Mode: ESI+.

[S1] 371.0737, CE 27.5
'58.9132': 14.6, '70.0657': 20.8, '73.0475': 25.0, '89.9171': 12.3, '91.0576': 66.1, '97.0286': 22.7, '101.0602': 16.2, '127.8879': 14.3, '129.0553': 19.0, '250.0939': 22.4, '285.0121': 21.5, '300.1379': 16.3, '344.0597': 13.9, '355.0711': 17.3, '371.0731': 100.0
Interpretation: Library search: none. No confident formula. By mass alone: 129.0553 C6H9O3+, 101.0602 C5H9O2+, 97.0286 C5H5O2+, 70.0657 C4H8N+.

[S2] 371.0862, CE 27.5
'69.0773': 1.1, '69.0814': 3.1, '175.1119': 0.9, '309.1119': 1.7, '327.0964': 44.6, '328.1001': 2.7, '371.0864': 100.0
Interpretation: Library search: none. Tentative formulas, best first: C21H20ClO2S+, score 0.11. Neutral losses: CO2 to 327.0964.

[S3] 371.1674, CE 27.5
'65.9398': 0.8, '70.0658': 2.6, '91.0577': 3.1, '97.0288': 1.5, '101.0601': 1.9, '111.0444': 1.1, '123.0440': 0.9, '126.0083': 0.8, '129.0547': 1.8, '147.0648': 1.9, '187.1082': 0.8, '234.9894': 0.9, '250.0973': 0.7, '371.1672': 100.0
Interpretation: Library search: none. No confident formula. By mass alone: 129.0547 C6H9O3+, 123.0440 C7H7O2+, 111.0444 C6H7O2+, 101.0601 C5H9O2+, 97.0288 C5H5O2+, 70.0658 C4H8N+.

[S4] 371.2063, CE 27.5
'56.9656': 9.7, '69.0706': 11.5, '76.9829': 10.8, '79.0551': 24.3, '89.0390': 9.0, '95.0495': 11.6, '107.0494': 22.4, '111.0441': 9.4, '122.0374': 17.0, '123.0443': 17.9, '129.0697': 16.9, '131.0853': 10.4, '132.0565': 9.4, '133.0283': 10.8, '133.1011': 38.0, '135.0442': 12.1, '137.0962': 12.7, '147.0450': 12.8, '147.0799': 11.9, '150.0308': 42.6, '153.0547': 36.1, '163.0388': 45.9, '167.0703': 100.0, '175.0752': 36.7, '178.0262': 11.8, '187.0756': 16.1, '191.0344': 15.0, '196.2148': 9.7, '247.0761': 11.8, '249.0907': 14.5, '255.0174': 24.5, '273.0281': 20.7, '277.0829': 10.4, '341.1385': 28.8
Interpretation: Tentative composition C19H31O7+.
Assigned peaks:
  69.0706 C5H9+
  79.0551 C6H7+
  89.0390 C7H5+
  95.0495 C6H7O+
  107.0494 C7H7O+
  111.0441 C6H7O2+
  122.0374 C7H6O2+•
  123.0443 C7H7O2+
  129.0697 C10H9+
  131.0853 C10H11+
  133.0283 C8H5O2+
  133.1011 C10H13+
  135.0442 C8H7O2+
  137.0962 C9H13O+
  147.0450 C9H7O2+
  147.0799 C10H11O+
  150.0308 C8H6O3+•
  153.0547 C8H9O3+
  163.0388 C9H7O3+
  167.0703 C9H11O3+
  175.0752 C11H11O2+
  178.0262 C9H6O4+•
  187.0756 C12H11O2+
  191.0344 C10H7O4+

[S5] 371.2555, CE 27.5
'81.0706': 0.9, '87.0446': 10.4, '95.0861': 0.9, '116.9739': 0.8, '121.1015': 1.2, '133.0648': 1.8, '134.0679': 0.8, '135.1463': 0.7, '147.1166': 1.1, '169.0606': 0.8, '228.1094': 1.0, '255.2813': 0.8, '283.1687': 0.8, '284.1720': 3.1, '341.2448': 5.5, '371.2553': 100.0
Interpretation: Tentative composition C22H36NaO3+.
Assigned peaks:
  81.0706 C6H9+
  87.0446 C4H7O2+
  95.0861 C7H11+
  121.1015 C9H13+
  133.0648 C9H9O+
  147.1166 C11H15+
  341.2448 C21H34NaO2+ (CH2O lost)
  371.2553 precursor

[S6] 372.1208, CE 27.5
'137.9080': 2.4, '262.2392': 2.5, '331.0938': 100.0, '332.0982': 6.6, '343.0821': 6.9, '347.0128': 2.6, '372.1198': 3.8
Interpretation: Tentative composition C21H19NNaO4+.
Ranked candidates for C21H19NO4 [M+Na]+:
  Dihydrochelerythrine, COc1ccc2c(c1OC)CN(C)c1c-2ccc2cc3c(cc12)OCO3, p=37%
  something else, p=63%
Assigned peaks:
  331.0938 C19H16NaO4+ (C2H3N lost)
  372.1198 precursor

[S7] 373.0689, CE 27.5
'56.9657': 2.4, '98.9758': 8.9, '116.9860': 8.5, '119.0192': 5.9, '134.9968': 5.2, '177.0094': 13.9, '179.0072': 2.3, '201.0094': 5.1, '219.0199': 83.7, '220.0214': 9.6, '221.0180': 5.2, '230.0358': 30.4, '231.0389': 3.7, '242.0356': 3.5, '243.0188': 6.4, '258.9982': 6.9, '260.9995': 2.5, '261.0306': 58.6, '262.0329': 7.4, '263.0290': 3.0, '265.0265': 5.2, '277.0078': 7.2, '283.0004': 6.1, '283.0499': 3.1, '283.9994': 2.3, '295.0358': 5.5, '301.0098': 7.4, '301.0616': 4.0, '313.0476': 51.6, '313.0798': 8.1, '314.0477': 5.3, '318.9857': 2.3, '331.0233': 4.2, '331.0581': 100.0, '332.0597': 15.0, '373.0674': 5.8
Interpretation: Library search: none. No confident formula. Neutral losses: C2H2O to 331.0581, C2H4O2 to 313.0476.

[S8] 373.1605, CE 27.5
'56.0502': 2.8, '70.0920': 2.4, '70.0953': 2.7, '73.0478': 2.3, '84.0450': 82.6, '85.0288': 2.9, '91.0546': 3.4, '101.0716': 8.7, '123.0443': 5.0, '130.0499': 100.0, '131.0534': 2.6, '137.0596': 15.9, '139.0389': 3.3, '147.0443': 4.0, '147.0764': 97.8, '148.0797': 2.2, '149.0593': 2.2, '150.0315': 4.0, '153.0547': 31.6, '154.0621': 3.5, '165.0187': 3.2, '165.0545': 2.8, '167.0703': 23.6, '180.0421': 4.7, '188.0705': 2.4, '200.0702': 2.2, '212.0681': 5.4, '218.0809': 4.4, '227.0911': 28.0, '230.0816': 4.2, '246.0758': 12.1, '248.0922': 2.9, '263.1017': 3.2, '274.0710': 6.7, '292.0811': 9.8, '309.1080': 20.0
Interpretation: C16H25N2O8+; most likely C16H24N2O8 as [M+H]+. No structure assigned.
Assigned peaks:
  84.0450 C4H6NO+
  101.0716 C4H9N2O+
  123.0443 C7H7O2+
  130.0499 C5H8NO3+
  137.0596 C8H9O2+
  147.0443 C9H7O2+
  147.0764 C5H11N2O3+
  153.0547 C8H9O3+
  167.0703 C9H11O3+
  227.0911 C11H15O5+
  230.0816 C13H12NO3+
  246.0758 C13H12NO4+
  274.0710 C14H12NO5+ (C2H13NO3 lost)
  292.0811 C14H14NO6+ (C2H11NO2 lost)
  309.1080 C14H17N2O6+ (C2H8O2 lost)

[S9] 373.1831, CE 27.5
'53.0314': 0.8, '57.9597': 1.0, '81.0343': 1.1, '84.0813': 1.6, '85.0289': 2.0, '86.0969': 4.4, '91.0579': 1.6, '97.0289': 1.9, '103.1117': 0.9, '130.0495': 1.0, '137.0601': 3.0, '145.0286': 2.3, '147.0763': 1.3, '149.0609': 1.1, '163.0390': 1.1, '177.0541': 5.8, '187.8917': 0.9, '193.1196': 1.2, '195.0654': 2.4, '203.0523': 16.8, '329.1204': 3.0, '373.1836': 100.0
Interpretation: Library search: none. No confident formula. By mass alone: 147.0763 C5H11N2O3+, 137.0601 C8H9O2+, 103.1117 C6H15O+, 97.0289 C5H5O2+, 86.0969 C5H12N+, 85.0289 C4H5O2+, 84.0813 C5H10N+.

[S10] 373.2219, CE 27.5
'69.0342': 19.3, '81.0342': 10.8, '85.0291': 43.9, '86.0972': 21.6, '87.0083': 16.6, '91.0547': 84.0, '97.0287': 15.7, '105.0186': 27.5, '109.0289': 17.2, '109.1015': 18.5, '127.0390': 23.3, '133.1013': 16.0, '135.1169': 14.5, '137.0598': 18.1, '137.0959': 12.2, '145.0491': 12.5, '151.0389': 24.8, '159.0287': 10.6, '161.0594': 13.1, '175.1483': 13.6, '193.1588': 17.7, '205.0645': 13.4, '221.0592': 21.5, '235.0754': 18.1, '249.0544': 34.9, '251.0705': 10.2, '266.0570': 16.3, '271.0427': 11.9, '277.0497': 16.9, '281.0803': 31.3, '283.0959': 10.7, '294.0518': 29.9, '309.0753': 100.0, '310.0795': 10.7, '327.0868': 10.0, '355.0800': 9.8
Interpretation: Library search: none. No confident formula. Neutral losses: C6H12O6 to 193.1588. By mass alone: 137.0959 C9H13O+, 135.1169 C10H15+, 133.1013 C10H13+, 127.0390 C6H7O3+, 109.1015 C8H13+, 109.0289 C6H5O2+, 105.0186 C3H5O4+, 97.0287 C5H5O2+, 91.0547 C7H7+, 87.0083 C3H3O3+.

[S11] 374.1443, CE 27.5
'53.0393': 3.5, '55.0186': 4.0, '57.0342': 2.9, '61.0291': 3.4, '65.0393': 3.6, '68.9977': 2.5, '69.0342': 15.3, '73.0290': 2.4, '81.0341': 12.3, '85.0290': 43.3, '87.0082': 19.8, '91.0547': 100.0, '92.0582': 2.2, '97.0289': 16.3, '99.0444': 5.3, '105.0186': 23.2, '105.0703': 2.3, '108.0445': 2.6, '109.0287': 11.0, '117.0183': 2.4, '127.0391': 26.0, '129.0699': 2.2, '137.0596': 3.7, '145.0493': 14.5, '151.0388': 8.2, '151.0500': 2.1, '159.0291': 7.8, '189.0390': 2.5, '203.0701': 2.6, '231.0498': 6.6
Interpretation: [M+NH4]+ of C16H20O9; a weak lead is O=C(O)CC(=O)OCC1OC(OCc2ccccc2)C(O)C(O)C1O or something close to it. Class: Organooxygen compounds.
Ranked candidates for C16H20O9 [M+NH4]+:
  O=C(O)CC(=O)OCC1OC(OCc2ccccc2)C(O)C(O)C1O, p=55%
  something else, p=45%
Assigned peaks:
  55.0186 C3H3O+
  69.0342 C4H5O+
  81.0341 C5H5O+
  85.0290 C4H5O2+
  87.0082 C3H3O3+
  91.0547 C7H7+
  97.0289 C5H5O2+
  99.0444 C5H7O2+
  105.0186 C3H5O4+
  109.0287 C6H5O2+
  127.0391 C6H7O3+
  145.0493 C6H9O4+
  151.0388 C8H7O3+
  159.0291 C6H7O5+
  231.0498 C9H11O7+

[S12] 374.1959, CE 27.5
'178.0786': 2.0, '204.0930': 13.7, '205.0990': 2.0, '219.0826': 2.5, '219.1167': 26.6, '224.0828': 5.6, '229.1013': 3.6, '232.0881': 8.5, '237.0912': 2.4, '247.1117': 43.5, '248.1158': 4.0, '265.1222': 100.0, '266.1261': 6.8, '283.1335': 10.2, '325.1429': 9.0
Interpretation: Tentative composition C21H28NO5+.
Assigned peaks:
  204.0930 C16H12+•
  247.1117 C18H15O+
  265.1222 C18H17O2+
  283.1335 C18H19O3+ (C3H9NO2 lost)
  325.1429 C20H21O4+ (CH7NO lost)

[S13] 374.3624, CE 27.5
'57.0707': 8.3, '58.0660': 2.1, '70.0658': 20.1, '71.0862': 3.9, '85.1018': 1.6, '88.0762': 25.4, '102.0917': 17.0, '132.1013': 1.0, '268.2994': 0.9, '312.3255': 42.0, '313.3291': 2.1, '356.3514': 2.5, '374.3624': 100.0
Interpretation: [M+H]+ of C22H47NO3; a weak lead is 2-[hexadecyl-[2-(2-hydroxyethoxy)ethyl]amino]ethanol, CCCCCCCCCCCCCCCCN(CCO)CCOCCO or something close to it.
Ranked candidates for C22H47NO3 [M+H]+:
  2-[hexadecyl-[2-(2-hydroxyethoxy)ethyl]amino]ethanol, CCCCCCCCCCCCCCCCN(CCO)CCOCCO, p=61%
  something else, p=39%
Assigned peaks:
  57.0707 C4H9+
  58.0660 C3H8N+
  70.0658 C4H8N+
  71.0862 C5H11+
  88.0762 C4H10NO+
  102.0917 C5H12NO+
  312.3255 C20H42NO+ (C2H6O2 lost)
  374.3624 precursor

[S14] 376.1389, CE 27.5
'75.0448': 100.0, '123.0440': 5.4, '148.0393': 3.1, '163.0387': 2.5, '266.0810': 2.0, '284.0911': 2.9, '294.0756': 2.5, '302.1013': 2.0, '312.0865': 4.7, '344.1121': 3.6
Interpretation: Tentative composition C19H22NO7+.
Assigned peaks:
  75.0448 C3H7O2+
  123.0440 C7H7O2+
  312.0865 C17H14NO5+ (C2H8O2 lost)

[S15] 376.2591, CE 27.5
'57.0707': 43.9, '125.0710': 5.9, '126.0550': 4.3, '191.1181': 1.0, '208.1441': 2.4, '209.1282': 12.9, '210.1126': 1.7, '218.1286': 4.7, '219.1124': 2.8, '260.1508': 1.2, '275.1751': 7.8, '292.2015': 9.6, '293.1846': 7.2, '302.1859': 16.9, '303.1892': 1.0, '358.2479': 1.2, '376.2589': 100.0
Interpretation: [M+H]+ of C21H33N3O3, probably CC(C)(C)C(=O)Nc1cc(NC(=O)C(C)(C)C)cc(NC(=O)C(C)(C)C)c1. Class: Benzene and substituted derivatives.
Ranked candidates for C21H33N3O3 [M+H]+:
  CC(C)(C)C(=O)Nc1cc(NC(=O)C(C)(C)C)cc(NC(=O)C(C)(C)C)c1, p=75%
  something else, p=25%
Assigned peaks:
  57.0707 C4H9+
  125.0710 C6H9N2O+
  126.0550 C6H8NO2+
  208.1441 C11H18N3O+
  209.1282 C11H17N2O2+
  218.1286 C12H16N3O+
  219.1124 C12H15N2O2+
  275.1751 C16H23N2O2+
  292.2015 C16H26N3O2+ (C5H8O lost)
  302.1859 C17H24N3O2+ (C4H10O lost)
  376.2589 precursor

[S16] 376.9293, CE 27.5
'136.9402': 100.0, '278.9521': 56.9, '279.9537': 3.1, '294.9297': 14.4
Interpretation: Likely inorganic or metal-containing ion.
